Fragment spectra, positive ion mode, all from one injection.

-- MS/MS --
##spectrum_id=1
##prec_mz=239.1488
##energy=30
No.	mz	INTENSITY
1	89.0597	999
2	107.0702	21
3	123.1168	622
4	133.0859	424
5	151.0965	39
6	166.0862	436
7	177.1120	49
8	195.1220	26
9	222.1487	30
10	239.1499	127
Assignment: Likely pentaethylene glycol, OCCOCCOCCOCCOCCO (C10H22O6, [M+H]+). Class: Organooxygen compounds. The spectrum may be mixed. Retention 0.4 min.
Structure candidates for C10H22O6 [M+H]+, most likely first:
- pentaethylene glycol, OCCOCCOCCOCCOCCO, p=78%
- none of these, p=22%
Assigned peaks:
- 239.1499: C10H23O6+ precursor
- 177.1120: C8H17O4+ from *CCOCCOCCOCCO
- 133.0859: C6H13O3+ from *CCOCCOCCO
- 123.1168: C9H15+ (loss of CH8O6)
- 89.0597: C4H9O2+ from *CCOCCO

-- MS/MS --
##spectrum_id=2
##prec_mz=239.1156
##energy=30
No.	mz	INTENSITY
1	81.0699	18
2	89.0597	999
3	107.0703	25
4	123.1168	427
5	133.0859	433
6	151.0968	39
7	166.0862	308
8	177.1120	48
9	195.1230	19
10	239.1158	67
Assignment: Tentatively decanediamide, NC(=O)CCCCCCCCC(N)=O (C10H20N2O2, [M+K]+). Class: Fatty Acyls. This ion alone may not settle the call. The spectrum may be mixed. Retention 0.4 min.
Assigned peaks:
- 239.1158: C10H20KN2O2+ precursor
- 123.1168: C9H15+ (loss of CH5KN2O2)

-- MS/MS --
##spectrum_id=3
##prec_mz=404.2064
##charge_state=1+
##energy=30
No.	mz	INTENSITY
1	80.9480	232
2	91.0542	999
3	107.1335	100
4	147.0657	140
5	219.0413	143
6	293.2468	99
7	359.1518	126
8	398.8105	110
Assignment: Ion formula C22H30NO6+; adduct and structure open. A better scan would help confirm this. Retention 0.5 min.
Assigned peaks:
- 147.0657: C6H11O4+
- 91.0542: C7H7+

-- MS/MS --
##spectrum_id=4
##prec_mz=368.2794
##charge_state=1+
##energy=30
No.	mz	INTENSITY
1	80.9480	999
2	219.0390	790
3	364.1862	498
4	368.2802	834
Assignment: Ion formula C21H38NO4+; adduct and structure open. A better scan would help confirm this. Much of the strong signal is not assigned to this ion. Retention 0.6 min.

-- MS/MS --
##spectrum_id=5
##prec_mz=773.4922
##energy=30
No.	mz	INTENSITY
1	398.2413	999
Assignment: Likely CC(C)(C)C(=O)Nc1cc(NC(=O)C(C)(C)C)cc(NC(=O)C(C)(C)C)c1 (C21H33N3O3, [2M+Na]+). This ion alone may not settle the call. Retention 0.6 min.
Assigned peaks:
- 398.2413: C21H33N3NaO3+

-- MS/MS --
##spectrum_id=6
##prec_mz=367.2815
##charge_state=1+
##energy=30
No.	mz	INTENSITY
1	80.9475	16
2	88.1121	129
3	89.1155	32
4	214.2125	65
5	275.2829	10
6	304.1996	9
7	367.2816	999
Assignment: Ion formula C20H40NaO4+; adduct and structure open. This ion alone may not settle the call. Retention 3.0 min.

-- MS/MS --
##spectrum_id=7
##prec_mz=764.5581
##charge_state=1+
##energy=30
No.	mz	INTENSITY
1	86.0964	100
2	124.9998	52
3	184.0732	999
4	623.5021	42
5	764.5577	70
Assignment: Likely the lipid PC O-36:6 (C44H78NO7P, [M+H]+). Retention 4.7 min.
Assigned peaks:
- 764.5577: C44H79NO7P+ precursor
- 184.0732: C5H15NO4P+
- 124.9998: C2H6O4P+
- 86.0964: C5H12N+

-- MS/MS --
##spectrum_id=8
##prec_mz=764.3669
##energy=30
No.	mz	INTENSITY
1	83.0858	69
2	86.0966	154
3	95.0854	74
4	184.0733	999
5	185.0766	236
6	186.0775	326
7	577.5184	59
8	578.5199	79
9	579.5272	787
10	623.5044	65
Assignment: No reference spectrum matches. No confident formula. Small ions: 95.0854 C7H11+, 86.0966 C5H12N+, 83.0858 C6H11+. Retention 5.0 min.

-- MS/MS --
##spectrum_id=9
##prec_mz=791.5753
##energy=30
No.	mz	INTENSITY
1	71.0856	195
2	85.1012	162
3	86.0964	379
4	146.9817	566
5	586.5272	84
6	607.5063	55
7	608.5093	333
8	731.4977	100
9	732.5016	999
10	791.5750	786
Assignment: Tentative composition C44H82NNaO7P+. Class: Glycerophospholipids. What was isolated is the M+1 isotope of that ion. Retention 5.2 min.

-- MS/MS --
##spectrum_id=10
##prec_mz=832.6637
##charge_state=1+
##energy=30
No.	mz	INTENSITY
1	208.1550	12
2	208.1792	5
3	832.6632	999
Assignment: Likely the lipid HexCer 42:2;O2 (C48H91NO8, [M+Na]+). This ion alone may not settle the call. Retention 6.9 min.
Assigned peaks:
- 832.6632: C48H91NNaO8+ precursor
- 208.1550: C9H22NO4+

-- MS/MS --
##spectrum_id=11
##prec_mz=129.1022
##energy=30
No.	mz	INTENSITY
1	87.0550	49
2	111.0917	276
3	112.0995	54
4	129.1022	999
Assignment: C6H13N2O+; most likely C6H12N2O as [M+H]+. No structure assigned. Retention 7.3 min.
Assigned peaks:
- 129.1022: C6H13N2O+ precursor
- 111.0917: C6H11N2+ (loss of H2O)
- 87.0550: C3H7N2O+ (loss of C3H6)

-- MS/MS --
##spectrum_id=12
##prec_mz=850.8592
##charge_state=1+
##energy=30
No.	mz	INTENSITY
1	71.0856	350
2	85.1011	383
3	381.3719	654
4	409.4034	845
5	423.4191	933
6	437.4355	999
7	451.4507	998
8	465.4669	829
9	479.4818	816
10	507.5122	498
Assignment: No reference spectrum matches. No confident formula. Small ions: 85.1011 C6H13+, 71.0856 C5H11+. Retention 12.1 min.

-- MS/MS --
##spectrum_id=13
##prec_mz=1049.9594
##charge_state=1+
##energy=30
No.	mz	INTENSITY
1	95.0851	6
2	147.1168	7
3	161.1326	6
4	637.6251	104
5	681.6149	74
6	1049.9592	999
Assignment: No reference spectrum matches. No confident formula. Small ions: 161.1326 C12H17+, 147.1168 C11H15+, 95.0851 C7H11+. Retention 12.3 min.

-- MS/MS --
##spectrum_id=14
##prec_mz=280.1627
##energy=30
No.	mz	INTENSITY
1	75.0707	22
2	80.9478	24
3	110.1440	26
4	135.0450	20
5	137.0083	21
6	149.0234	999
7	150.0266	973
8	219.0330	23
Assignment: [M+H]+ of C16H22O4; a weak lead is Dibutyl phthalate, CCCCOC(=O)c1ccccc1C(=O)OCCCC or something close to it. Class: Benzene and substituted derivatives. What was isolated is the M+1 isotope of that ion. Retention 12.9 min.

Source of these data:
Source: Homo sapiens
Instrument: Thermo Q Exactive HF hybrid Orbitrap
Run details: time: 12 days; material: iPSC-derived cardiomyocytes; genotype: wild type; treatment: fatty acid supplementation; mass range: lowmz; method: reversed phase C18, positive mode
Title: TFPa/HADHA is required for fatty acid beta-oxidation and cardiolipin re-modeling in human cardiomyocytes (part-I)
